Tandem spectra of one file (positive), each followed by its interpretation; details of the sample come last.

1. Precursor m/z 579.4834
54.9851:2 57.0704:29[C4H9+] 59.0497:12[C3H7O+] 64.8900:3 67.0547:3 69.0437:3 69.0704:5[C5H9+] 71.0859:27[C5H11+] 73.0651:4 83.0857:5[C6H11+] 83.1175:3 85.1013:20[C6H13+] 87.0443:5[C4H7O2+] 89.0598:100 95.0857:7[C7H11+] 97.1014:7[C7H13+] 101.9173:3 111.1173:5[C8H15+] 133.0861:48 135.1172:4 161.8376:3 177.1112:6 185.1537:14[C11H21O2+] 227.2009:35[C14H27O2+] 283.1740:3 311.2944:29[C20H39O2+] 371.3855:3 532.7980:3
Result: Likely formula C32H66O8 ([M+H]+, ion C32H67O8+). Likely class: Organooxygen compounds. tR 9.2 min.
Chance of each structure for C32H66O8 [M+H]+: CCCCCCCCCCCCCCCCCCOCCOCCOCCOCCOCCOCCOCCO, p=0.46 | not listed, p=0.54

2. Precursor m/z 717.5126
57.0703:4[C4H9+] 59.0496:2[C3H7O+] 67.0548:8[C5H7+] 69.0700:2[C5H9+] 71.0860:3[C5H11+] 79.0545:2[C6H7+] 81.0701:9[C6H9+] 87.0441:5[C4H7O2+] 89.0600:11 91.9286:4 93.0701:4[C7H9+] 95.0858:11[C7H11+] 105.0699:4[C8H9+] 107.0858:4[C8H11+] 109.1013:4[C8H13+] 119.0857:3[C9H11+] 123.1168:2[C9H15+] 133.0863:3 135.1169:2[C10H15+] 149.1328:4[C11H17+] 161.1328:2[C12H17+] 175.1497:2 199.1491:2[C15H19+] 199.1691:2[C12H23O2+] 227.2010:29[C14H27O2+] 228.2040:5 245.8049:3 717.5137:100[C37H74NaO11+ (precursor)]
Result: Tentatively CCCCCCCCCCCCCCCCCC(=O)OCCOCCOCCOCCOCCOCCOCCOCCOCCOC or a related isomer (C37H74O11, [M+Na]+). This ion alone may not settle the call. tR 9.2 min.

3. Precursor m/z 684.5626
55.0547:2 57.0704:25[C4H9+] 59.0495:2 69.0703:4 71.0859:23[C5H11+] 73.0651:9[C4H9O+] 83.0857:5[C6H11+] 85.1013:18[C6H13+] 87.0442:8[C4H7O2+] 89.0598:100 90.0633:2 95.0857:2 97.1014:7[C7H13+] 99.1169:2 107.0704:2 111.1171:4 117.0912:6[C6H13O2+] 125.1324:2 131.0705:2 133.0861:46 134.0892:2 177.1124:13 227.2009:9[C14H27O2+] 311.2942:13[C20H39O2+] 312.2974:16 313.3010:3 341.3418:2 447.3472:4
Result: Tentatively CCCCCCCCCCCCCCCCCCOCCOCCOCCOCCOCCOCCOCCOCCOCCO or a related isomer (C36H74O10, [M+NH4]+). Likely class: Organooxygen compounds. tR 9.2 min.
Chance of each structure for C36H74O10 [M+NH4]+: CCCCCCCCCCCCCCCCCCOCCOCCOCCOCCOCCOCCOCCOCCOCCO, p=0.54 | not listed, p=0.46

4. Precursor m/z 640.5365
57.0704:23[C4H9+] 69.0702:4 71.0859:24[C5H11+] 73.0651:7[C4H9O+] 83.0857:6[C6H11+] 85.1013:17[C6H13+] 87.0441:5[C4H7O2+] 89.0598:100 90.0632:1 97.1013:8[C7H13+] 99.1169:2 107.0702:2 111.1169:4 113.1325:1 117.0911:6[C6H13O2+] 125.1327:2 131.0704:2 133.0860:49 177.1123:15 221.1388:2 227.2008:4 283.1762:1 311.2943:3 312.2981:5 341.3414:2 371.2281:2 447.3491:3 448.3498:1
Result: Tentatively CCCCCCCCCCCCCCCCCCOCCOCCOCCOCCOCCOCCOCCOCCO or a related isomer (C34H70O9, [M+NH4]+). Likely class: Organooxygen compounds. tR 9.2 min.
Chance of each structure for C34H70O9 [M+NH4]+: CCCCCCCCCCCCCCCCCCOCCOCCOCCOCCOCCOCCOCCOCCO, p=0.62 | not listed, p=0.38

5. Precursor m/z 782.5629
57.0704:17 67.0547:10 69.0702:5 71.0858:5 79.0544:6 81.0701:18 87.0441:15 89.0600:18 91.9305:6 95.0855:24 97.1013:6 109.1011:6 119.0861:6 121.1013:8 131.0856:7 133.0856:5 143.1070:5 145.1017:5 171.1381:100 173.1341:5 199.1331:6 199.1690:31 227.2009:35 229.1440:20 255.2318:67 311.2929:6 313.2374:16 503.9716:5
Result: Fragments with one fitting formula: 171.1381 C10H19O2+, 143.1070 C8H15O2+, 121.1013 C9H13+, 119.0861 C9H11+, 109.1011 C8H13+, 97.1013 C7H13+, 95.0855 C7H11+, 89.0600 C4H9O2+, 87.0441 C4H7O2+, 81.0701 C6H9+, 79.0544 C6H7+, 71.0858 C5H11+, 69.0702 C5H9+, 67.0547 C5H7+, 57.0704 C4H9+. Possible markers: 89.0600 (polyethylene glycol unit). tR 9.2 min.

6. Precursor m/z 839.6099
57.0704:7[C4H9+] 67.0546:1 69.0704:1 71.0859:4 73.0287:2 81.0701:3 85.1013:3 89.0598:2 95.0856:3 109.1012:2 127.1117:1 171.1381:63[C10H19O2+] 172.1413:3 199.1694:100[C12H23O2+] 200.1728:5 227.2008:93[C14H27O2+] 228.2042:6 255.2319:56[C16H31O2+] 256.2354:4
Result: Ion formula probably C44H87O14+. This ion alone may not settle the call. tR 9.2 min.

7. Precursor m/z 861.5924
67.0545:3[C5H7+] 81.0703:3[C6H9+] 89.0598:5[C4H9O2+] 91.9280:4 95.0854:4[C7H11+] 109.1012:3[C8H13+] 149.0220:3 177.1847:3 199.1696:6[C12H23O2+] 200.1732:10 227.2017:13[C14H27O2+] 228.2053:4 229.2070:4 424.2581:3 443.3298:3 680.9337:3 861.5933:100[C44H86NaO14+ (precursor)]
Result: Ion formula probably C44H86NaO14+. This scan alone may not settle the call. tR 9.2 min.
Chance of each structure for C44H86O14 [M+Na]+: CCCCCCCCCCCC(=O)OCCOCCOCCOCCOCCOCCOCCOCCOCCOCCOCCOC(=O)CCCCCCCCC, p=0.24 | not listed, p=0.76

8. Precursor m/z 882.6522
57.0704:5[C4H9+] 67.0545:3 69.0704:2 71.0859:4 79.0543:2 81.0700:6[C6H9+] 83.0858:1 87.0441:1 87.0554:8 89.0598:7[C4H9O2+] 91.0544:2 91.9301:2 95.0858:3 99.0440:2 109.1014:2 133.0861:5 143.1066:6[C8H15O2+] 169.1588:2 171.1381:98[C10H19O2+] 172.1420:4 199.1693:20[C12H23O2+] 215.1634:2 227.2009:24[C14H27O2+] 241.1794:4 255.2320:100[C16H31O2+] 256.2348:6 283.2636:7[C18H35O2+] 311.2946:4
Result: Ion formula probably C46H92NO14+. This ion alone may not settle the call. tR 9.2 min.

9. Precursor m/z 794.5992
57.0704:6[C4H9+] 67.0546:2 71.0859:2 85.1013:1 89.0599:2 95.0856:3 99.0446:2 143.1070:1 171.1381:100[C10H19O2+] 172.1416:4 199.1694:51[C12H23O2+] 200.1732:2 215.1644:1 227.2009:51[C14H27O2+] 228.2043:3 255.2320:90[C16H31O2+] 256.2359:5 283.2638:2 311.2949:3
Result: Ion formula probably C42H84NO12+. This ion alone may not settle the call. tR 9.3 min.

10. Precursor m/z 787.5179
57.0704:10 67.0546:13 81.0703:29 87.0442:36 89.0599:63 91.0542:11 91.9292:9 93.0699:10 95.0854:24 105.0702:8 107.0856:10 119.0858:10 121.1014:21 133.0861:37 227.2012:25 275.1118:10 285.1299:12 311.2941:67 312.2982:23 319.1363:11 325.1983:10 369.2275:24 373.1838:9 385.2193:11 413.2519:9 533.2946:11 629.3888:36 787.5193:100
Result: Fragments with one fitting formula: 121.1014 C9H13+, 119.0858 C9H11+, 107.0856 C8H11+, 105.0702 C8H9+, 95.0854 C7H11+, 93.0699 C7H9+, 91.0542 C7H7+, 89.0599 C4H9O2+, 87.0442 C4H7O2+, 81.0703 C6H9+, 67.0546 C5H7+, 57.0704 C4H9+. Possible markers: 91.0542 (benzyl or tropylium), 89.0599 (polyethylene glycol unit). tR 9.2 min.

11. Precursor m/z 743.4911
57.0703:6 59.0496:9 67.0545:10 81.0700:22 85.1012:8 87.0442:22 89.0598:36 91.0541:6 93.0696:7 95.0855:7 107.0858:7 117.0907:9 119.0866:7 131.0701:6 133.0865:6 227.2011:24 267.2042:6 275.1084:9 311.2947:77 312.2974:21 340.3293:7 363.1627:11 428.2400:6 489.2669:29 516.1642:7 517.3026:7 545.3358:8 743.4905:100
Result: Fragments with one fitting formula: 131.0701 C6H11O3+, 107.0858 C8H11+, 95.0855 C7H11+, 93.0696 C7H9+, 91.0541 C7H7+, 89.0598 C4H9O2+, 87.0442 C4H7O2+, 85.1012 C6H13+, 81.0700 C6H9+, 67.0545 C5H7+, 59.0496 C3H7O+, 57.0703 C4H9+. Possible markers: 89.0598 (polyethylene glycol unit). tR 9.2 min.

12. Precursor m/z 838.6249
57.0704:7[C4H9+] 67.0544:1 69.0701:1 71.0858:3 81.0702:5[C6H9+] 87.0556:4 88.0757:1 89.0600:4 93.0700:1 95.0858:5[C7H11+] 99.0440:3 107.0858:1 109.1014:2 133.0862:3 143.1070:9[C8H15O2+] 171.1382:99[C10H19O2+] 172.1414:3 199.1694:22[C12H23O2+] 227.2007:21[C14H27O2+] 241.1802:2 255.2320:100[C16H31O2+] 256.2342:5 283.2635:8[C18H35O2+] 311.2945:3 447.3463:1
Result: Ion formula probably C44H88NO13+. This ion alone may not settle the call. tR 9.2 min.

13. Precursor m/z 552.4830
57.0704:27[C4H9+] 67.0546:3 69.0702:4 71.0858:31[C5H11+] 73.0651:4 81.0701:5[C6H9+] 83.0859:4[C6H11+] 85.1011:19[C6H13+] 87.0443:10[C4H7O2+] 89.0598:100 90.0634:3 95.0858:4[C7H11+] 97.1016:3 109.1010:3 133.0862:53 177.1127:10 199.1534:3 199.1696:17[C12H23O2+] 200.1725:3 221.0946:3 227.2008:76[C14H27O2+] 283.1754:3 311.2951:14 312.2982:17 325.0578:3 425.5123:3 500.8615:3 533.4698:3
Result: Tentatively CCCCCCCCCCCCCCCCCCOCCOCCOCCOCCOCCOCCO or a related isomer (C30H62O7, [M+NH4]+). Likely class: Organooxygen compounds. tR 9.3 min.
Chance of each structure for C30H62O7 [M+NH4]+: CCCCCCCCCCCCCCCCCCOCCOCCOCCOCCOCCOCCO, p=0.61 | not listed, p=0.39

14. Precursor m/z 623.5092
55.0547:2 57.0704:23[C4H9+] 67.0545:2 69.0703:3 71.0859:27[C5H11+] 73.0651:9[C4H9O+] 81.0702:1 83.0858:5[C6H11+] 85.1014:18[C6H13+] 87.0442:5[C4H7O2+] 89.0598:100 95.0857:2 97.1013:8[C7H13+] 99.1169:2 107.0704:2 111.1170:3 113.1324:2 117.0912:5[C6H13O2+] 133.0861:42 134.0894:2 171.1377:3 177.1125:9 185.1538:5[C11H21O2+] 227.2008:7[C14H27O2+] 311.2948:2 447.3437:3 448.3525:1
Result: Likely formula C34H70O9 ([M+H]+, ion C34H71O9+). Likely class: Organooxygen compounds. tR 9.2 min.
Chance of each structure for C34H70O9 [M+H]+: CCCCCCCCCCCCCCCCCCOCCOCCOCCOCCOCCOCCOCCOCCO, p=0.30 | CCCCCCCCCCCCCCCCOCC(C)OCC(C)OCCOCCOCCOCCOCCOCCO, p=0.05 | not listed, p=0.65

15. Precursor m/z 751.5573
57.0704:8[C4H9+] 67.0546:2 69.0703:1 71.0858:4 73.0287:2 81.0700:3 83.0856:1 85.1014:3 89.0599:1 95.0856:4 109.1013:2 171.1381:71[C10H19O2+] 172.1413:3 199.1694:100[C12H23O2+] 200.1729:4 227.2008:93[C14H27O2+] 228.2043:6 255.2319:61[C16H31O2+] 256.2355:5
Result: Ion formula probably C40H79O12+. This ion alone may not settle the call. tR 9.3 min.

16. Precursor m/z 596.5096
55.0547:2 57.0704:24[C4H9+] 69.0703:4 71.0859:24[C5H11+] 73.0651:5[C4H9O+] 83.0857:5[C6H11+] 85.1013:20[C6H13+] 87.0442:5[C4H7O2+] 89.0598:100 90.0631:2 97.1013:7[C7H13+] 99.1171:3 107.0705:2 111.1171:3 113.1326:2 117.0911:5[C6H13O2+] 125.1325:2 133.0860:54 134.0894:2 177.1123:15 199.1692:2 221.1391:2 227.2004:6[C14H27O2+] 239.1489:2 327.2017:5[C14H31O8+] 341.3417:2 447.3468:3 579.4843:3
Result: Tentatively CCCCCCCCCCCCCCCCCCOCCOCCOCCOCCOCCOCCOCCO or a related isomer (C32H66O8, [M+NH4]+). Likely class: Organooxygen compounds. tR 9.2 min.
Chance of each structure for C32H66O8 [M+NH4]+: CCCCCCCCCCCCCCCCCCOCCOCCOCCOCCOCCOCCOCCO, p=0.51 | not listed, p=0.49

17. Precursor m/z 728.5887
55.0547:2 57.0704:24[C4H9+] 59.0496:2 69.0703:4 71.0859:24[C5H11+] 73.0651:9[C4H9O+] 81.0700:2 83.0858:6[C6H11+] 85.1014:17[C6H13+] 87.0442:10[C4H7O2+] 89.0598:100 95.0856:2 97.1012:7[C7H13+] 99.1169:3 107.0704:2 111.1169:4[C8H15+] 117.0912:8[C6H13O2+] 125.1325:2 131.0701:3 133.0861:52 134.0897:2 177.1123:15 221.1384:2 227.2010:4 311.2941:12[C20H39O2+] 312.2976:14 313.3010:4 447.3458:3
Result: Tentatively CCCCCCCCCCCCCCCCCCOCCOCCOCCOCCOCCOCCOCCOCCOCCOCCO or a related isomer (C38H78O11, [M+NH4]+). Likely class: Organooxygen compounds. tR 9.2 min.
Chance of each structure for C38H78O11 [M+NH4]+: CCCCCCCCCCCCCCCCCCOCCOCCOCCOCCOCCOCCOCCOCCOCCOCCO, p=0.68 | not listed, p=0.32

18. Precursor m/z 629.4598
63.9641:2 89.0596:4 95.0856:3[C7H11+] 171.1377:3[C10H19O2+] 227.2010:40[C14H27O2+] 228.2055:4 250.7996:3 267.0503:3 280.0320:3 629.4609:100[C33H66NaO9+ (precursor)]
Result: Tentatively CCCCCCCCCCCC(=O)OCCOCCOCCOCCOCCOCCOCCOCCCCCCC or a related isomer (C33H66O9, [M+Na]+). tR 9.3 min.
Chance of each structure for C33H66O9 [M+Na]+: CCCCCCCCCCCC(=O)OCCOCCOCCOCCOCCOCCOCCOCCCCCCC, p=0.61 | not listed, p=0.39

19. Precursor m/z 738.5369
57.0705:9[C4H9+] 59.0497:4 67.0545:5[C5H7+] 71.0862:4 79.0544:3 81.0700:12[C6H9+] 85.1011:3 87.0442:5[C4H7O2+] 89.0599:14[C4H9O2+] 91.9272:4 93.0700:4 95.0855:13[C7H11+] 109.1014:9[C8H13+] 119.0856:3 121.1017:4 133.0858:3 135.1175:3 145.1014:3 171.1381:100[C10H19O2+] 199.1311:7 199.1697:65[C12H23O2+] 227.2009:66[C14H27O2+] 228.2032:3 255.2319:64[C16H31O2+] 256.2370:4 257.1744:11[C14H25O4+] 285.2067:18[C16H29O4+] 311.2941:4[C20H39O2+]
Result: Ion formula probably C38H76NO12+. tR 9.2 min.

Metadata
Instrument: Q Exactive
This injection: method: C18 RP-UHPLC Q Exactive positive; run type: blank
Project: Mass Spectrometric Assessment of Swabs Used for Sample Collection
